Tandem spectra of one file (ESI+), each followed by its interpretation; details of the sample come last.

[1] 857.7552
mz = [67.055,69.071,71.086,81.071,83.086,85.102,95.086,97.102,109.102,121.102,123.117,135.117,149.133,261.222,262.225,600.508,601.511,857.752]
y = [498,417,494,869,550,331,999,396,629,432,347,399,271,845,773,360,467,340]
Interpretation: By mass alone: 109.102 C8H13+, 97.102 C7H13+, 95.086 C7H11+, 85.102 C6H13+, 83.086 C6H11+, 81.071 C6H9+, 71.086 C5H11+, 69.071 C5H9+, 67.055 C5H7+. Formula: undetermined. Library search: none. RT 19.9 min. Collision energy 27.5.

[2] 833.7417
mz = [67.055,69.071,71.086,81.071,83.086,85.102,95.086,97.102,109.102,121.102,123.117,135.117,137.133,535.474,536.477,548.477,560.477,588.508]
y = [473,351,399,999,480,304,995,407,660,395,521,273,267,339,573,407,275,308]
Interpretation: Ion formula probably C52H98NO6+. RT 19.9 min. Collision energy 27.5.

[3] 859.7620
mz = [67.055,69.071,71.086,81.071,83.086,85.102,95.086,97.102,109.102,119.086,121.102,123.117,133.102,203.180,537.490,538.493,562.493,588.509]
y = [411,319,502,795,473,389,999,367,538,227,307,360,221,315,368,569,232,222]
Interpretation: Ion formula probably C54H100NO6+. RT 19.9 min. Collision energy 27.5.

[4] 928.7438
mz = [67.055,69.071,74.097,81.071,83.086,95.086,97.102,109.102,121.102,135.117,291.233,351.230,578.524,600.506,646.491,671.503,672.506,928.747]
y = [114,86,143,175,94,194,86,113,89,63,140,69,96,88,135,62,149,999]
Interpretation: Ion formula probably C59H100NaO6+. RT 19.9 min. Collision energy 27.5.

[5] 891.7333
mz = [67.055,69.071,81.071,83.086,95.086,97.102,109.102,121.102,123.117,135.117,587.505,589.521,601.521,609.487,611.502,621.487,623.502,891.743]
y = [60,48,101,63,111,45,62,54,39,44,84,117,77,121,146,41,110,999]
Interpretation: By mass alone: 109.102 C8H13+, 97.102 C7H13+, 95.086 C7H11+, 83.086 C6H11+, 81.071 C6H9+, 69.071 C5H9+, 67.055 C5H7+. Formula: undetermined. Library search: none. RT 19.9 min. Collision energy 27.5.

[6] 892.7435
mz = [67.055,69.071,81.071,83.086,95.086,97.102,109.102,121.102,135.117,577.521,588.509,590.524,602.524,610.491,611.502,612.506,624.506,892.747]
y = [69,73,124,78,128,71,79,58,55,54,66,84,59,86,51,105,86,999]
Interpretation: Ion formula probably C56H100NaO6+. RT 20.0 min. Collision energy 27.5.

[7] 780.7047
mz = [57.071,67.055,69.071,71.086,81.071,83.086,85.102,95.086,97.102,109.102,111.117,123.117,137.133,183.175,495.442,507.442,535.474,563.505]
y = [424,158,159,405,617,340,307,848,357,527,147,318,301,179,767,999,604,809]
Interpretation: By mass alone: 111.117 C8H15+, 109.102 C8H13+, 97.102 C7H13+, 95.086 C7H11+, 85.102 C6H13+, 83.086 C6H11+, 81.071 C6H9+, 71.086 C5H11+, 69.071 C5H9+, 67.055 C5H7+. Formula: undetermined. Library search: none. RT 20.0 min. Collision energy 27.5.

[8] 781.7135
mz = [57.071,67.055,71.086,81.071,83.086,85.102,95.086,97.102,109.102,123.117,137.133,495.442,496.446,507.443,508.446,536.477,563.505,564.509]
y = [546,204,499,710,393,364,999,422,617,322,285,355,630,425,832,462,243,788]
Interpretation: Ion formula probably C48H94NO6+. RT 20.0 min. Collision energy 27.5.

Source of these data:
Sample origin: Homo sapiens
Instrument: Thermo Q Exactive Orbitrap
Clinical group: healthy
Material: adipose tissue
Extract: hexane phase (neutral lipids)
Run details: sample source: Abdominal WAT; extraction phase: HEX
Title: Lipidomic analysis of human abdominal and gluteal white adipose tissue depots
